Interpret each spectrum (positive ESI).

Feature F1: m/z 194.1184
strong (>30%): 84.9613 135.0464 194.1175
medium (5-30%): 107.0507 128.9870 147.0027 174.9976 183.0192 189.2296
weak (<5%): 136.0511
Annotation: Composition C11H16NO2+; not identified further. This scan alone may not settle the call. Observed at 17 s.

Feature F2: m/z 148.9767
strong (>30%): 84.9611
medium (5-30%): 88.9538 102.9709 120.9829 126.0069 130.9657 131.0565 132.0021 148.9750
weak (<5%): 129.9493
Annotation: Reads as iron adduct ion (FeC2H7NO3+). Estimated probability 0.96. Observed at 30 s.

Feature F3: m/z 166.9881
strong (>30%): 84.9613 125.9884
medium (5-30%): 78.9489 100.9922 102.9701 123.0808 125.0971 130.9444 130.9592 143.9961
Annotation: Reads as inorganic or metal-containing ion. Estimated probability 0.65. Observed at 32 s.

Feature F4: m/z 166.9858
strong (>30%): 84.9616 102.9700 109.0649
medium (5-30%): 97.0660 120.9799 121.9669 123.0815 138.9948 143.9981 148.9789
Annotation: Reads as inorganic or metal-containing ion. Estimated probability 0.65. Observed at 33 s.

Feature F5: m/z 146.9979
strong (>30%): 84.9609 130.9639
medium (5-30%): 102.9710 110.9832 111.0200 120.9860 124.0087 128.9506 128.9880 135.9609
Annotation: Reads as inorganic or metal-containing ion. Estimated probability 0.65. Observed at 43 s.

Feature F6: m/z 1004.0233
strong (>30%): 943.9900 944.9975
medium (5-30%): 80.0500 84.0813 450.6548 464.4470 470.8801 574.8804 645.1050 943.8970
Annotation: Formula: undetermined. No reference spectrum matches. Observed at 62 s.

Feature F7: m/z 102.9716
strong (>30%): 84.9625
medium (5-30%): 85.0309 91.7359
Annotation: Reads as inorganic or metal-containing ion. This scan alone may not settle the call. Estimated probability 0.78. Observed at 66 s.

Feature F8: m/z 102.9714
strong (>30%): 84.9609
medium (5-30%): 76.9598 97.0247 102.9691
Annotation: Reads as inorganic or metal-containing ion. This scan alone may not settle the call. Estimated probability 0.76. Observed at 103 s.

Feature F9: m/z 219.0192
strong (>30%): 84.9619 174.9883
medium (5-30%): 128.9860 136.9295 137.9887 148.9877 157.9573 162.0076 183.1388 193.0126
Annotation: Reads as inorganic or metal-containing ion. Estimated probability 0.65. Observed at 114 s.

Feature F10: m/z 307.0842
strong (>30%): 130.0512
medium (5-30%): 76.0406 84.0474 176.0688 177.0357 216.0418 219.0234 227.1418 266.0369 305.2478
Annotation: Formula: undetermined. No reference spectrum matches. Observed at 124 s.

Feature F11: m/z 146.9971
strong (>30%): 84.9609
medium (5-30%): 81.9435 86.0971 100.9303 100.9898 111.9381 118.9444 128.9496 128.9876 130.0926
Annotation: Reads as inorganic or metal-containing ion. Estimated probability 0.65. Observed at 126 s.

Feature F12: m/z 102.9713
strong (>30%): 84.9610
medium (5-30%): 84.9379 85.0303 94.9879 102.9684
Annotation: Reads as inorganic or metal-containing ion. Estimated probability 0.80. Observed at 136 s.

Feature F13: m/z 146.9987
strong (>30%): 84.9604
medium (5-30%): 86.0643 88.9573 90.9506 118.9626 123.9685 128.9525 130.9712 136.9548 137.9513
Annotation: Reads as inorganic or metal-containing ion. Estimated probability 0.65. Observed at 143 s.

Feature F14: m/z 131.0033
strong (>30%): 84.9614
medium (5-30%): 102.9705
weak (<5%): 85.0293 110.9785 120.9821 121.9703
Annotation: Reads as inorganic or metal-containing ion. Estimated probability 0.80. Observed at 143 s.

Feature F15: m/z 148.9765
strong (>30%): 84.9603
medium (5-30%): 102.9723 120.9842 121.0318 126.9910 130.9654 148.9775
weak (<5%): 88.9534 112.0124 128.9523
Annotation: Reads as iron adduct ion (FeC2H7NO3+). Estimated probability 0.96. Observed at 161 s.

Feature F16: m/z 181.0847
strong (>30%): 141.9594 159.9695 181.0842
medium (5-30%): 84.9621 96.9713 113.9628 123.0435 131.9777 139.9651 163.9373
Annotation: Reads as inorganic or metal-containing ion. Estimated probability 0.80. Observed at 165 s.

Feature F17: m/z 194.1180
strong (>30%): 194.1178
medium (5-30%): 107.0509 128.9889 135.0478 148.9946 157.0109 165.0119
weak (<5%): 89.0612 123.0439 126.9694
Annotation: Best ion formula, uncertain: C11H16NO2+. Observed at 172 s.

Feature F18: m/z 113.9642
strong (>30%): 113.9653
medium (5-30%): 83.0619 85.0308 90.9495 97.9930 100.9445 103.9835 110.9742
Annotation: Reads as iron adduct ion (FeC2H4NO+). This scan alone may not settle the call. Estimated probability 0.93. Observed at 175 s.

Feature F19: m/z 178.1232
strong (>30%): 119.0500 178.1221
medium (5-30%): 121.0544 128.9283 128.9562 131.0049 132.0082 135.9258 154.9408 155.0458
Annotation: Neutral losses: C3H9N to 119.0500. Formula: undetermined. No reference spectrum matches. Observed at 177 s.

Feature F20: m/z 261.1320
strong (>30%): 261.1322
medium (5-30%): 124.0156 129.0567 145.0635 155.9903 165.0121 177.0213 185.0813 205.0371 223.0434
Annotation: Best ion formula, uncertain: C10H22NaO6+. This ion alone may not settle the call. Some main peaks are unassigned, so the spectrum may be mixed. Observed at 197 s.

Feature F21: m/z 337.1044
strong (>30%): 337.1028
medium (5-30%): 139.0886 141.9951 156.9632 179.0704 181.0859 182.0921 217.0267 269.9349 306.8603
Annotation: Formula: undetermined. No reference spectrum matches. Observed at 199 s.

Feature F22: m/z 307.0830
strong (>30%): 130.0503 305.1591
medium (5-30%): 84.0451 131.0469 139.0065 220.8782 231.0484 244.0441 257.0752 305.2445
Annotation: Formula: undetermined. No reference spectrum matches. Observed at 206 s.

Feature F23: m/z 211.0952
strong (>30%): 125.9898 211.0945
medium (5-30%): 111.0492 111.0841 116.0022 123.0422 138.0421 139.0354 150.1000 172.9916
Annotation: Best ion formula, uncertain: C9H16NaO4+. This scan alone may not settle the call. Some main peaks are unassigned, so the spectrum may be mixed. Observed at 224 s.

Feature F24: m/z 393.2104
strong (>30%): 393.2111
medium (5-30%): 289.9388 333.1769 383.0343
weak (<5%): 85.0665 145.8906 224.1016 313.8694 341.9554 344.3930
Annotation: Best ion formula, uncertain: C16H34NaO9+. This ion alone may not settle the call. Observed at 225 s.

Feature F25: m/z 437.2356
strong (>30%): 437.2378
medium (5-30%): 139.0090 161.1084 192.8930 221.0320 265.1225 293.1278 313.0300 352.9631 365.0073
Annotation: Best ion formula, uncertain: C18H38NaO10+. This ion alone may not settle the call. Observed at 235 s.

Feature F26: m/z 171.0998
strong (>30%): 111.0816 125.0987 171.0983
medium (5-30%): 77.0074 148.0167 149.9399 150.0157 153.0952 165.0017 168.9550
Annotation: Formula: undetermined. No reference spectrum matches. Observed at 242 s.

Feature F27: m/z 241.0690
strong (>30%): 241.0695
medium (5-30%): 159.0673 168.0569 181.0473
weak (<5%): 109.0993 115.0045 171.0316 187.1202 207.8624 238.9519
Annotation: Tentatively triacetin, CC(=O)OCC(COC(C)=O)OC(C)=O (C9H14O6, [M+Na]+). Observed at 261 s.

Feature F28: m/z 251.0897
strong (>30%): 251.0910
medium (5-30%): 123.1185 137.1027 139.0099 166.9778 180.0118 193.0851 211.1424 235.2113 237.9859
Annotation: Formula: undetermined. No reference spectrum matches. Observed at 266 s.

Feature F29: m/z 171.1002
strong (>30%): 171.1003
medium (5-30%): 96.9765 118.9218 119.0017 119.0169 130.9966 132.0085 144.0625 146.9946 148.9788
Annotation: Formula: undetermined. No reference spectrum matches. Observed at 274 s.

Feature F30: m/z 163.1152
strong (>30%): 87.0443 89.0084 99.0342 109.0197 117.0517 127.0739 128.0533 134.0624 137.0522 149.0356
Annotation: Formula: undetermined. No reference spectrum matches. Observed at 276 s.

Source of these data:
Instrument: maXis 4G
Sample: run type: blank
Dataset: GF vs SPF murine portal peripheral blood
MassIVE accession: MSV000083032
